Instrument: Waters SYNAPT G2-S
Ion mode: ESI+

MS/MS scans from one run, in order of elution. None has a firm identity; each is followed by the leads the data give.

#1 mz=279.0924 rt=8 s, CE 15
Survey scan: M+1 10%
low:
129.0685,154.0780,171.0340,183.0364,202.0473,202.0516,204.1364,219.0548,220.1832,248.9884,265.0234
mid:
173.0521
high:
201.0459 [C12H10OP+],279.0923 [C18H16OP+ (precursor)]
-> [M+H]+ of C18H15OP; best candidate, uncertain: Triphenylphosphine oxide, O=P(c1ccccc1)(c1ccccc1)c1ccccc1. Class: Benzene and substituted derivatives. A better scan would help confirm this.
Chance of each structure for C18H15OP [M+H]+: Triphenylphosphine oxide, O=P(c1ccccc1)(c1ccccc1)c1ccccc1 70%; something else 30%

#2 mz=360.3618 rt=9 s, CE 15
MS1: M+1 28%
low:
119.0374,135.1063,241.2722,251.2424,253.7252,269.0732,269.7241,346.3274
mid:
220.1662,269.2985,269.3058
high:
268.2987 [C18H38N+],360.3590 [C25H46N+ (precursor)],360.3659 [C25H46N+ (precursor)]
-> Tentatively Cetalkonium, CCCCCCCCCCCCCCCC[N+](C)(C)Cc1ccccc1 or a related isomer (C25H46N, [M]+). Class: Benzene and substituted derivatives.
Chance of each structure for C25H46N [M]+: Cetalkonium, CCCCCCCCCCCCCCCC[N+](C)(C)Cc1ccccc1 62%; benzyl-diethyl-tetradecylazanium, CCCCCCCCCCCCCC[N+](CC)(CC)Cc1ccccc1 3%; something else 35%

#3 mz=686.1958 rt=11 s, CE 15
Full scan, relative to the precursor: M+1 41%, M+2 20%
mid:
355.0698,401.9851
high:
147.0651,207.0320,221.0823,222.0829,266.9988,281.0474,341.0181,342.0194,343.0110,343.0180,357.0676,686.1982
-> Small ions: 147.0651 C6H11O4+. No formula scored well. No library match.

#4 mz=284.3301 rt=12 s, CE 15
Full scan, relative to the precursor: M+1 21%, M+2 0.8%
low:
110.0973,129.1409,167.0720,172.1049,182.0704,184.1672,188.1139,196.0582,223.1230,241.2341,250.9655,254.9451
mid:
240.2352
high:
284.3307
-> Best ion formula, uncertain: C19H42N+. A better scan would help confirm this.

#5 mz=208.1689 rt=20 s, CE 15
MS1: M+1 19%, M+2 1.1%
low:
122.8591,148.0783,162.0899,163.0982,165.1147 [C10H15NO+•],193.1710,194.1497
mid:
176.1076,177.1121,193.1414,193.1480
high:
178.1221 [C11H16NO+],192.1375 [C12H18NO+],208.1697 [C13H22NO+ (precursor)]
-> Best ion formula, uncertain: C13H22NO+. Another ion of the same compound would help confirm this.

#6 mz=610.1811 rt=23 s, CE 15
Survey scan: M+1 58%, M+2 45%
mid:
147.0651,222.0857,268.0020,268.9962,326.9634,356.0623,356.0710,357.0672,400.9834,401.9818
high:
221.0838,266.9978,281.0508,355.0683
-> Small ions: 147.0651 C6H11O4+. No formula scored well. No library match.

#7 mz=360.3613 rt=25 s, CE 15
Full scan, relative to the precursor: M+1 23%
low:
112.8954,119.0847,134.0098,134.0958 [C9H12N+],173.0231,194.0869,240.2694,243.0717,259.1359,270.2092,320.1645
mid:
269.2987
high:
268.2999 [C18H38N+],360.3616 [C25H46N+ (precursor)]
-> Tentatively Cetalkonium, CCCCCCCCCCCCCCCC[N+](C)(C)Cc1ccccc1 or a related isomer (C25H46N, [M]+). Class: Benzene and substituted derivatives.
Chance of each structure for C25H46N [M]+: Cetalkonium, CCCCCCCCCCCCCCCC[N+](C)(C)Cc1ccccc1 62%; benzyl-diethyl-tetradecylazanium, CCCCCCCCCCCCCC[N+](CC)(CC)Cc1ccccc1 3%; something else 35%

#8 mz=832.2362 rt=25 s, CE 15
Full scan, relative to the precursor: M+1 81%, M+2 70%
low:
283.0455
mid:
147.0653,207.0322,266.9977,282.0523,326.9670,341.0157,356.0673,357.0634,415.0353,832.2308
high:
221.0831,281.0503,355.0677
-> Small ions: 147.0653 C6H11O4+. No formula scored well. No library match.

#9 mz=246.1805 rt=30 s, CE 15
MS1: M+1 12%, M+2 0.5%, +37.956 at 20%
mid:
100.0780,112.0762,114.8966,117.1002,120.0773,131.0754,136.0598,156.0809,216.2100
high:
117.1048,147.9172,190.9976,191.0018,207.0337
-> No formula scored well. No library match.

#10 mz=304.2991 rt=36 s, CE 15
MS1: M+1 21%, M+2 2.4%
low:
131.0885,174.0902,184.7875,188.1036,213.2358,213.2471,222.1625,228.1322,245.9442,248.9871,272.1621
mid:
250.9643
high:
212.2363 [C14H30N+],304.2982 [C21H38N+ (precursor)]
-> Tentatively Benzododecinium, CCCCCCCCCCCC[N+](C)(C)Cc1ccccc1 or a related isomer (C21H38N, [M]+). Class: Benzene and substituted derivatives.
Chance of each structure for C21H38N [M]+: Benzododecinium, CCCCCCCCCCCC[N+](C)(C)Cc1ccccc1 56%; something else 44%

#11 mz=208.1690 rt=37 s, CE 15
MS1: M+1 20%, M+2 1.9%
low:
123.0660,137.1169,150.0931,163.1006
mid:
162.0915,163.0961,165.1154 [C10H15NO+•],176.1073,177.1134,194.1490
high:
178.1232 [C11H16NO+],192.1382 [C12H18NO+],193.1455 [C12H19NO+•],208.1687 [C13H22NO+ (precursor)]
-> Best ion formula, uncertain: C13H22NO+. Another ion of the same compound would help confirm this.

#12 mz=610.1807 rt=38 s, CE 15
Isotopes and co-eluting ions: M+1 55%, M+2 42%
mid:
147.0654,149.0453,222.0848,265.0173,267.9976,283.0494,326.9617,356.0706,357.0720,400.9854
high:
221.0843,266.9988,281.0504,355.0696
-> Small ions: 149.0453 C6H5N4O+, 147.0654 C6H11O4+. No formula scored well. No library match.

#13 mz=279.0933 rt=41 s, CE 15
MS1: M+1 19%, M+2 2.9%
low:
121.0324,128.0611,152.0602,173.0499,173.0562,183.0368,200.2019,248.9860,248.9933,265.0208
mid:
171.0339,202.0502
high:
201.0459 [C12H10OP+],279.0928 [C18H16OP+ (precursor)]
-> [M+H]+ of C18H15OP; best candidate, uncertain: Triphenylphosphine oxide, O=P(c1ccccc1)(c1ccccc1)c1ccccc1. Class: Benzene and substituted derivatives. A better scan would help confirm this.
Chance of each structure for C18H15OP [M+H]+: Triphenylphosphine oxide, O=P(c1ccccc1)(c1ccccc1)c1ccccc1 69%; something else 31%

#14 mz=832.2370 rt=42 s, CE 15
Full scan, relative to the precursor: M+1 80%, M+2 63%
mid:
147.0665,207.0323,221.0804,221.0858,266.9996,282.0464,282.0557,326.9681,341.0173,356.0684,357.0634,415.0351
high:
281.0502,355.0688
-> Small ions: 147.0665 C7H7N4+. No formula scored well. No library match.

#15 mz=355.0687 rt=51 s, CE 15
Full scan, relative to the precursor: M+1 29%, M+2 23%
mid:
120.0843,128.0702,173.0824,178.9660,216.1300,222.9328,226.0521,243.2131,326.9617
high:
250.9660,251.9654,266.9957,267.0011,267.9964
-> Small ions: 173.0824 C9H9N4+, 128.0702 C6H10NO2+. No formula scored well. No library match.

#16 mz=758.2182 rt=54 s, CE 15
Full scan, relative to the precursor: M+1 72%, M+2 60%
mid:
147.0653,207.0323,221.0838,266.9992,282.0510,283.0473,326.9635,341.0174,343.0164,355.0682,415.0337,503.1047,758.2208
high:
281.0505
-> Small ions: 147.0653 C6H11O4+. No formula scored well. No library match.

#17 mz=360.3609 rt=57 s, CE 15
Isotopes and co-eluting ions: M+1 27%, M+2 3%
low:
133.0901,149.0218,149.0281,217.0918,254.9241,255.1273,269.2958,269.3040,328.9597,336.2849,344.8286
mid:
103.1261
high:
268.3003 [C18H38N+],360.3623 [C25H46N+ (precursor)]
-> Tentatively Cetalkonium, CCCCCCCCCCCCCCCC[N+](C)(C)Cc1ccccc1 or a related isomer (C25H46N, [M]+). Class: Benzene and substituted derivatives.
Chance of each structure for C25H46N [M]+: Cetalkonium, CCCCCCCCCCCCCCCC[N+](C)(C)Cc1ccccc1 56%; something else 44%

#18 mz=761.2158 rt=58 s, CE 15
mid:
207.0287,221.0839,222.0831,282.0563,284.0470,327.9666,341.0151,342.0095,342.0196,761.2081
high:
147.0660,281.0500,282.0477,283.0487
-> Reads as siloxane background ion. A better scan would help confirm this. The spectrum may be mixed.

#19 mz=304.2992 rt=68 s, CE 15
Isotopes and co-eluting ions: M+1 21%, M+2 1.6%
low:
130.0821,216.1215,228.1331,250.9644,261.3206,265.0199,267.0025,276.0403,278.2706,291.2382,295.9509
mid:
213.2387
high:
212.2361 [C14H30N+],304.2992 [C21H38N+ (precursor)]
-> Tentatively Benzododecinium, CCCCCCCCCCCC[N+](C)(C)Cc1ccccc1 or a related isomer (C21H38N, [M]+). Class: Benzene and substituted derivatives.
Chance of each structure for C21H38N [M]+: Benzododecinium, CCCCCCCCCCCC[N+](C)(C)Cc1ccccc1 56%; something else 44%

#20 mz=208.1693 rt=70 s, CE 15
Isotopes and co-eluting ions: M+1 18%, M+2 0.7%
low:
148.0760,163.0956,163.1005,165.1176,179.1200,194.1480
mid:
162.0891,176.1069,176.1113,177.1133,178.1226 [C11H16NO+]
high:
192.1377 [C12H18NO+],193.1450 [C12H19NO+•],208.1686 [C13H22NO+ (precursor)]
-> Best ion formula, uncertain: C13H22NO+. A better scan would help confirm this.

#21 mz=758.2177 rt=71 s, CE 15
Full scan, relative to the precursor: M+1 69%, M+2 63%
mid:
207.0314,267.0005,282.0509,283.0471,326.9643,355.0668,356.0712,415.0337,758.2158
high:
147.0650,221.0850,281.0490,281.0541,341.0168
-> Small ions: 147.0650 C6H11O4+. No formula scored well. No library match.

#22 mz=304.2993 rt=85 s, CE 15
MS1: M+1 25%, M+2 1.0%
low:
109.9921,133.0990,164.1072,165.0989,192.9817,213.2356,213.2417,214.2476,237.1555,250.9702,262.1753,286.2737
high:
212.2362 [C14H30N+],304.3000 [C21H38N+ (precursor)]
-> Tentatively Benzododecinium, CCCCCCCCCCCC[N+](C)(C)Cc1ccccc1 or a related isomer (C21H38N, [M]+). Class: Benzene and substituted derivatives.
Chance of each structure for C21H38N [M]+: Benzododecinium, CCCCCCCCCCCC[N+](C)(C)Cc1ccccc1 56%; something else 44%

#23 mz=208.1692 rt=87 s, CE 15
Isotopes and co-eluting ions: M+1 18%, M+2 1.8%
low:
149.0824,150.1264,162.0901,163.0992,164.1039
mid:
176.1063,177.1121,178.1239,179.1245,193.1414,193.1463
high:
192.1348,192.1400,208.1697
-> No formula scored well. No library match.

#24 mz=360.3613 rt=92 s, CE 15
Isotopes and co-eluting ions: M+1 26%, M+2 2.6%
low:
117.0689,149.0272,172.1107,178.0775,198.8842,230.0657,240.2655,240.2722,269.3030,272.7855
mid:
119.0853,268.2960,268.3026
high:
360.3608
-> Best ion formula, uncertain: C25H46N+.

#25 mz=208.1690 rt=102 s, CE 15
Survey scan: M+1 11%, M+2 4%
low:
150.0882,165.1144,177.1110,178.1122,179.1293,191.1292,193.1529
mid:
162.0901,176.1080,177.1164,178.1226 [C11H16NO+]
high:
192.1378 [C12H18NO+],193.1434,208.1699 [C13H22NO+ (precursor)]
-> Best ion formula, uncertain: C13H22NO+. Another ion of the same compound would help confirm this.

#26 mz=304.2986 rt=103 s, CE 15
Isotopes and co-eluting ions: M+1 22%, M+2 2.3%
low:
105.0699 [C8H9+],127.0885,157.0648,175.0969,225.0081,246.1516,248.9853,257.1026,263.2504
mid:
213.2450,250.9671,262.1776
high:
212.2374 [C14H30N+],304.2990 [C21H38N+ (precursor)]
-> Tentatively Benzododecinium, CCCCCCCCCCCC[N+](C)(C)Cc1ccccc1 or a related isomer (C21H38N, [M]+). Class: Benzene and substituted derivatives.
Chance of each structure for C21H38N [M]+: Benzododecinium, CCCCCCCCCCCC[N+](C)(C)Cc1ccccc1 32%; something else 68%

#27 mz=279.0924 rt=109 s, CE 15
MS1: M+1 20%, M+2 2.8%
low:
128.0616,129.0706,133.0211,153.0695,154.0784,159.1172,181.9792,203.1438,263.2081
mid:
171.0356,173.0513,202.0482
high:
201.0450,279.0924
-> Best ion formula, uncertain: C18H16OP+. A better scan would help confirm this.

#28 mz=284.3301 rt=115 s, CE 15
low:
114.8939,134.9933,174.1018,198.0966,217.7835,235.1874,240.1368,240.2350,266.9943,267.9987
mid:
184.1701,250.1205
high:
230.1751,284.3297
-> No formula scored well. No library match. The spectrum may be mixed.

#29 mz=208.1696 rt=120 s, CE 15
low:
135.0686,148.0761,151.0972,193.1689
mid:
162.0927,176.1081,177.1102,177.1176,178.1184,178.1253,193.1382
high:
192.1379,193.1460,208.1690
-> Tentative formulas, best first: C13H22NO+ (27% of fragment height). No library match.
